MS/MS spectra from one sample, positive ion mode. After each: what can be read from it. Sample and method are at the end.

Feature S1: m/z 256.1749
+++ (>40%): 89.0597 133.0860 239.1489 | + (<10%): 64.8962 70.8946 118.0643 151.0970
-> Likely pentaethylene glycol, OCCOCCOCCOCCOCCO or a close isomer (C10H22O6, [M+NH4]+). Likely class: Organooxygen compounds. Observed at 9.3 min.
Fragment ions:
- 239.1489 = C10H23O6+
- 151.0970 = C6H15O4+
- 133.0860 = C6H13O3+
- 89.0597 = C4H9O2+
Chance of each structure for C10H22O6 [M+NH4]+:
- pentaethylene glycol, OCCOCCOCCOCCOCCO 0.45
- none of these 0.55

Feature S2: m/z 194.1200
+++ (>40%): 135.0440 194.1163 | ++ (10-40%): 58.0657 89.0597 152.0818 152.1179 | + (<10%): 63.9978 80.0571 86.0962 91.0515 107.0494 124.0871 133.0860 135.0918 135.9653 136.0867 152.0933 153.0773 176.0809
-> C11H16NO2+; most likely C11H15NO2 as [M+H]+. No structure assigned. Observed at 9.3 min.
Fragment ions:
- 194.1163 = precursor
- 135.0440 = C8H7O2+
- 107.0494 = C7H7O+
- 86.0962 = C5H12N+
- 58.0657 = C3H8N+

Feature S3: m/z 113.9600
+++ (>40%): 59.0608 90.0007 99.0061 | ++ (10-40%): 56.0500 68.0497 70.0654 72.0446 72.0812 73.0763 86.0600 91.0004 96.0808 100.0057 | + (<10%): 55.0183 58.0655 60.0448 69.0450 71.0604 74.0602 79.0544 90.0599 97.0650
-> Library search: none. No confident formula. Observed at 9.3 min.

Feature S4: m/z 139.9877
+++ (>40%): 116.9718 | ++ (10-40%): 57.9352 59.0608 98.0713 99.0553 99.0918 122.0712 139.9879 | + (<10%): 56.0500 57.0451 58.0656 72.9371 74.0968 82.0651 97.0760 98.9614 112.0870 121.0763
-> Reads as nickel adduct ion (NiC4H6N2+). Observed at 9.4 min.

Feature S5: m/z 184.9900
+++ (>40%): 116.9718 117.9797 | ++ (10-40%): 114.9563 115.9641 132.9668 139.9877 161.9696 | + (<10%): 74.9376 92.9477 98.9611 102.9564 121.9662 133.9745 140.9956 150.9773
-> Likely inorganic or metal-containing ion. Observed at 9.4 min.

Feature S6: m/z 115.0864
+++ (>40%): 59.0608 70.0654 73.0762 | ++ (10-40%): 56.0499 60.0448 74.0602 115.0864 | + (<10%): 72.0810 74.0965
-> C5H11N2O+; most likely C5H10N2O as [M+H]+. No structure assigned. Observed at 9.4 min.
Fragment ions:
- 115.0864 = precursor
- 74.0602 = C3H8NO+
- 73.0762 = C3H9N2+
- 72.0810 = C4H10N+
- 70.0654 = C4H8N+
- 60.0448 = C2H6NO+
- 59.0608 = C2H7N2+
- 56.0499 = C3H6N+
Chance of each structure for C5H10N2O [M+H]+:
- N-(1-aminopropylidene)acetamide, CCC(N)=NC(C)=O 0.08
- N-ethanimidoyl-N-methylacetamide, CC(=N)N(C)C(C)=O 0.05
- none of these 0.87

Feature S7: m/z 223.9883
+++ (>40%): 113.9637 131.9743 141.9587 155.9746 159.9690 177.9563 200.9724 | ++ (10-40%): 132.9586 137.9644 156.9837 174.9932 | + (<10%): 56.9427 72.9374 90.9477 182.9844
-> Likely inorganic or metal-containing ion. Observed at 9.4 min.

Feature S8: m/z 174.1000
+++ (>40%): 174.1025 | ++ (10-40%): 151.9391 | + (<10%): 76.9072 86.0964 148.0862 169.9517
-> Ion formula probably C10H12N3+. Observed at 9.4 min.

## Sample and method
Organism: Homo sapiens
Mass spectrometer: Q Exactive
Study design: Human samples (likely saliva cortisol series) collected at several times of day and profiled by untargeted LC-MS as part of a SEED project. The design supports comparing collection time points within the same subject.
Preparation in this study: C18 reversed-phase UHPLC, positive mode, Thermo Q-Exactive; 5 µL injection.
Time: 19:00
Method: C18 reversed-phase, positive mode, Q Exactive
Study: SEED - - part 1 Jan 2018
